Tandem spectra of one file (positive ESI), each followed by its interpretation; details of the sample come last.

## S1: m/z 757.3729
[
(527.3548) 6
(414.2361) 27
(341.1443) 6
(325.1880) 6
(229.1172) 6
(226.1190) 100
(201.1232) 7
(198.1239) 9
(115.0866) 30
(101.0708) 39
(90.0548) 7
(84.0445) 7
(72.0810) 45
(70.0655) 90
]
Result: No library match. No confident formula. By mass alone: 115.0866 C5H11N2O+, 101.0708 C4H9N2O+, 90.0548 C3H8NO2+, 84.0445 C4H6NO+, 72.0810 C4H10N+, 70.0655 C4H8N+. Often a marker: 70.0655 (proline immonium); isomers are possible. Eluted at 2.1 min.

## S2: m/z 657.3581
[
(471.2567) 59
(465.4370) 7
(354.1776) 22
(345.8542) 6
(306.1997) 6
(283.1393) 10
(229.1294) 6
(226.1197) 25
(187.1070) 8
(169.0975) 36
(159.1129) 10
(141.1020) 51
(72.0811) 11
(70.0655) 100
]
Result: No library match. No confident formula. By mass alone: 169.0975 C8H13N2O2+, 159.1129 C7H15N2O2+, 141.1020 C7H13N2O+, 72.0811 C4H10N+, 70.0655 C4H8N+. Often a marker: 70.0655 (proline immonium); isomers are possible. Eluted at 2.1 min.

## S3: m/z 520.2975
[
(319.2862) 5 C19H35N4+
(288.1552) 22 C12H22N3O5+
(270.1452) 43 C12H20N3O4+
(256.2428) 6
(233.1499) 9 C10H21N2O4+
(215.1389) 7 C10H19N2O3+
(213.1594) 8 C11H21N2O2+
(189.0879) 5 C7H13N2O4+
(188.2108) 5
(185.1652) 7 C10H21N2O+
(171.0768) 21 C7H11N2O3+
(164.1775) 5
(86.0966) 27 C5H12N+
(72.0811) 100 C4H10N+
]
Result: Tentatively Seryl-Threonyl-Valyl-Leucyl-Threonine, CC(C)CC(NC(=O)C(NC(=O)C(NC(=O)C(N)CO)C(C)O)C(C)C)C(=O)NC(C(=O)O)C(C)O or a related isomer (C22H41N5O9, [M+H]+). Likely class: Carboxylic acids and derivatives. Eluted at 1.8 min.
Possible structures for C22H41N5O9 [M+H]+ (probability): Seryl-Threonyl-Valyl-Leucyl-Threonine, CC(C)CC(NC(=O)C(NC(=O)C(NC(=O)C(N)CO)C(C)O)C(C)C)C(=O)NC(C(=O)O)C(C)O (52%); something else (48%)
